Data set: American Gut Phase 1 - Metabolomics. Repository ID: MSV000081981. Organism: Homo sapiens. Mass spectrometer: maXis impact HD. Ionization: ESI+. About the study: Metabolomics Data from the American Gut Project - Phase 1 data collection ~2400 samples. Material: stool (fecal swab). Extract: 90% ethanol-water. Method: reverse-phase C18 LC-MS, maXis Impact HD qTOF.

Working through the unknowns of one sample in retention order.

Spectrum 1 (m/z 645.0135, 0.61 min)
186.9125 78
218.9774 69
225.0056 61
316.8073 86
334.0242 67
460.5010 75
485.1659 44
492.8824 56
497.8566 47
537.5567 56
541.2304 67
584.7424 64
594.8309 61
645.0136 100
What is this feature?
Reads as inorganic or metal-containing ion.

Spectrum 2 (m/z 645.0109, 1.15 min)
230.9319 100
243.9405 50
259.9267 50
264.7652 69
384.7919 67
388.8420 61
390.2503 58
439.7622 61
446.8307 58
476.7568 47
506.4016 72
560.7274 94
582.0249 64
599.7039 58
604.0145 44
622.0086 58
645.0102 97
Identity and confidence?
Reads as inorganic or metal-containing ion.

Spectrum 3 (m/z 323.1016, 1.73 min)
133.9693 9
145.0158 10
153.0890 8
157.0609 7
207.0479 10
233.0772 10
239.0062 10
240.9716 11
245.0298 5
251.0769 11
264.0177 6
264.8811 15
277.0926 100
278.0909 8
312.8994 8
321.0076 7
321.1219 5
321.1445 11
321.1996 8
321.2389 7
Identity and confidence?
Ion formula probably C18H15N2O4+. This scan alone may not settle the call.

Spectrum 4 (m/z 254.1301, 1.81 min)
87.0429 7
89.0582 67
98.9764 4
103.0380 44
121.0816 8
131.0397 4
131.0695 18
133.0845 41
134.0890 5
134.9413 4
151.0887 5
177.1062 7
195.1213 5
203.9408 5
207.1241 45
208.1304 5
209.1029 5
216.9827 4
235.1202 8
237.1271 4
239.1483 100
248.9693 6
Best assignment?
Formula: undetermined. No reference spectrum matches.

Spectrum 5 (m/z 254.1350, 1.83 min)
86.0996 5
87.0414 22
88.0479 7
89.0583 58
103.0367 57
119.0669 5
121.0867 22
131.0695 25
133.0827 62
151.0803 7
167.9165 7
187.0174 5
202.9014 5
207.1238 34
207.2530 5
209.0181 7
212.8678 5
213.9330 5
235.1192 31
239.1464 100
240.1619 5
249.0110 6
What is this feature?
Reads as magnesium adduct ion (MgC8H21N3O3Na+).

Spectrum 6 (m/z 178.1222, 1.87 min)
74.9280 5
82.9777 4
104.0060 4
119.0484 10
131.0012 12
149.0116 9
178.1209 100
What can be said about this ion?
Ion formula probably C11H16NO+. This scan alone may not settle the call.

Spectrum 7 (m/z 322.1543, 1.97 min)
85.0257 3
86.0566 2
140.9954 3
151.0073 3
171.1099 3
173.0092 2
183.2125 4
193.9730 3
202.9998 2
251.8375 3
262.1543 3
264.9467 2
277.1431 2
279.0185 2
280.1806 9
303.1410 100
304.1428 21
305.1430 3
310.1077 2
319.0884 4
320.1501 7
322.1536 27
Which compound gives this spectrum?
Ion formula probably C19H20N3O2+. This scan alone may not settle the call.

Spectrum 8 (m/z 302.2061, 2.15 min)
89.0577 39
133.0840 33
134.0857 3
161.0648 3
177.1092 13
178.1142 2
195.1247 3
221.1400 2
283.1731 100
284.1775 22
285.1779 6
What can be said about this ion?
Reads as magnesium adduct ion (MgC16H31O2Na+).

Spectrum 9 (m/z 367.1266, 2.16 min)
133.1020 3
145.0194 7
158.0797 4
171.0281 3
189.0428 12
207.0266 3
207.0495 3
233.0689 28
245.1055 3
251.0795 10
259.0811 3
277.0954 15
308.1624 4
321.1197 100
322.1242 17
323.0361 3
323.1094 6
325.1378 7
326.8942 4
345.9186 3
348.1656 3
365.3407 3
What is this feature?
Likely formula C18H17F3N2O3 ([M+H]+, ion C18H18F3N2O3+). This scan alone may not settle the call.
Chance of each structure for C18H17F3N2O3 [M+H]+: Ridogrel, O=C(O)CCCCON=C(c1cccnc1)c1cccc(C(F)(F)F)c1: 0.25 | none of these: 0.75
Assigned peaks: 321.1197 C17H16F3N2O+ (CH2O2 lost) | 277.0954 C15H12F3N2+ (C3H6O3 lost) | 189.0428 C10H7NO3+•

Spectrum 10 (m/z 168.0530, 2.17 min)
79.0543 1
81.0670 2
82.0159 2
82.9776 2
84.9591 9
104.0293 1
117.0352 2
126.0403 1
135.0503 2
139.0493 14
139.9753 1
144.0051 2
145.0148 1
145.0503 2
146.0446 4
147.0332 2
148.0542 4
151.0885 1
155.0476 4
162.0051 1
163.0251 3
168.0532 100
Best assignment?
Fragments with one fitting formula: 139.0493 C6H7N2O2+. Formula: undetermined. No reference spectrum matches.

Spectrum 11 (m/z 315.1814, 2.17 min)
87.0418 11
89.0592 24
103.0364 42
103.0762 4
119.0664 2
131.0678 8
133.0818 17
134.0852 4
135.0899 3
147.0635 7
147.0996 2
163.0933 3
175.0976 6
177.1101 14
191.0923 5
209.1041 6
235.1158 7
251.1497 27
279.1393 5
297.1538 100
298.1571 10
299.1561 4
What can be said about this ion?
Reads as magnesium adduct ion (MgC15H31O3S+).

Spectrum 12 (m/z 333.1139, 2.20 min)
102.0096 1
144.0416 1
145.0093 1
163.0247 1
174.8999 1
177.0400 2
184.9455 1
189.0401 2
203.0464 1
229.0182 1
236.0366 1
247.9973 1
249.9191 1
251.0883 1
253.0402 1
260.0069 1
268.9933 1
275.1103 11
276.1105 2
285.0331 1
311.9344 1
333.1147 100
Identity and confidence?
Ion formula probably C12H22NaO9+. This scan alone may not settle the call.
Assigned peaks: 333.1147 C12H22NaO9+ (precursor) | 189.0401 C7H9O6+ (C5H13NaO3 lost) | 177.0400 C6H9O6+ (C6H13NaO3 lost)

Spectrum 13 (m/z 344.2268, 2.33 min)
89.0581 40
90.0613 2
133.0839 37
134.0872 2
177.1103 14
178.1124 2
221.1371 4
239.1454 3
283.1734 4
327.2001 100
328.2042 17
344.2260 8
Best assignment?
Composition C14H34NO8+; not identified further. This scan alone may not settle the call. Much of the strong signal is not assigned to this ion.

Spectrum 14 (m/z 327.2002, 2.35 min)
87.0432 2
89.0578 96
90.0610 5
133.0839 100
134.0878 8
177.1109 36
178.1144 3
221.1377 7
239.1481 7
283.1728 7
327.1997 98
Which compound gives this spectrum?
Ion formula probably C14H31O8+. This scan alone may not settle the call. Much of the strong signal is not assigned to this ion.

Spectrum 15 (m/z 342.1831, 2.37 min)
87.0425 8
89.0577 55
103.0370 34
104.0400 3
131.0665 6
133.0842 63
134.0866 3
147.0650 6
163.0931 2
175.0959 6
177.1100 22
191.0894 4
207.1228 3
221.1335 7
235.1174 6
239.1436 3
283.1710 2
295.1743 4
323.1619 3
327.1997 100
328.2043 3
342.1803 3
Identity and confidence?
Reads as magnesium adduct ion (MgC18H28N3S+).

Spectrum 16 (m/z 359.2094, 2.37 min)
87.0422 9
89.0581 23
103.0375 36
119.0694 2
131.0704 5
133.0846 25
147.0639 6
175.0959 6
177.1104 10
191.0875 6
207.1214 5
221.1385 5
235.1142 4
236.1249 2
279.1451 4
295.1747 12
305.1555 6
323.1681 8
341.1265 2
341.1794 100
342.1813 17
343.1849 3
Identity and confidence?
Reads as magnesium adduct ion (MgC17H35O4S+).

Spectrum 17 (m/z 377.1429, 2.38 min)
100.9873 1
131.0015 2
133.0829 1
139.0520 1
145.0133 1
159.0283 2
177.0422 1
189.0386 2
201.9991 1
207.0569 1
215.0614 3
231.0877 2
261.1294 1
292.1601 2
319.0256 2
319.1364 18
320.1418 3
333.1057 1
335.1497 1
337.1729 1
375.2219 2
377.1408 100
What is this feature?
Ion formula probably C14H26NaO10+. This scan alone may not settle the call.
Assigned peaks: 377.1408 C14H26NaO10+ (precursor) | 261.1294 C10H22NaO6+ (C4H4O4 lost) | 189.0386 C7H9O6+ (C7H17NaO4 lost) | 159.0283 C6H7O5+ | 145.0133 C5H5O5+ | 100.9873 C3HO4+

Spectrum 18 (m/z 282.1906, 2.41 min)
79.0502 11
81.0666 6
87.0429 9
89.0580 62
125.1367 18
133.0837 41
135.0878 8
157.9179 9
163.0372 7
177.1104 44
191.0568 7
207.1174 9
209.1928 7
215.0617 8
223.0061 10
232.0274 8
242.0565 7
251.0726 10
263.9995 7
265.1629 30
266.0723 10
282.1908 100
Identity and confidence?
Composition C12H28NO6+; not identified further. This scan alone may not settle the call.

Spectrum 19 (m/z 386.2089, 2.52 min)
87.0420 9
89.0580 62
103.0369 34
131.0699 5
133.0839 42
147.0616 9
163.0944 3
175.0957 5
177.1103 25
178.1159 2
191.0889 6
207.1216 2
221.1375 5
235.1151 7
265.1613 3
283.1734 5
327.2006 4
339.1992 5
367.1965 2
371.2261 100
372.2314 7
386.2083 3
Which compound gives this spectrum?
Reads as magnesium adduct ion (MgC13H34N2O9+). This scan alone may not settle the call.

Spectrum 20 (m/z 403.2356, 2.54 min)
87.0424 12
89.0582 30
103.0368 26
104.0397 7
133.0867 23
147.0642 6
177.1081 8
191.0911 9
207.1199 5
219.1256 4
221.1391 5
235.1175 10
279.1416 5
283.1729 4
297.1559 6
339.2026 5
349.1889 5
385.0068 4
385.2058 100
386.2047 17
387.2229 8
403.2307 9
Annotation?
Reads as magnesium adduct ion (MgC14H36N4O6Na+).

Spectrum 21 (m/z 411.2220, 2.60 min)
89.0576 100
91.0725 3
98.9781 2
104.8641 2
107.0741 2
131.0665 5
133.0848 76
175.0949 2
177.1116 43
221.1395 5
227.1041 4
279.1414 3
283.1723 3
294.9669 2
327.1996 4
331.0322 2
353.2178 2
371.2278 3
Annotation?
Ion formula probably C18H35O10+. This scan alone may not settle the call.

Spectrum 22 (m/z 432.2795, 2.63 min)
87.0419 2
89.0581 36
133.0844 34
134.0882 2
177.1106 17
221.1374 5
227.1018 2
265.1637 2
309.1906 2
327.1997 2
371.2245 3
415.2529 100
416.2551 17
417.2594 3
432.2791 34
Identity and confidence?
Composition C18H42NO10+; not identified further. This ion alone may not settle the call.
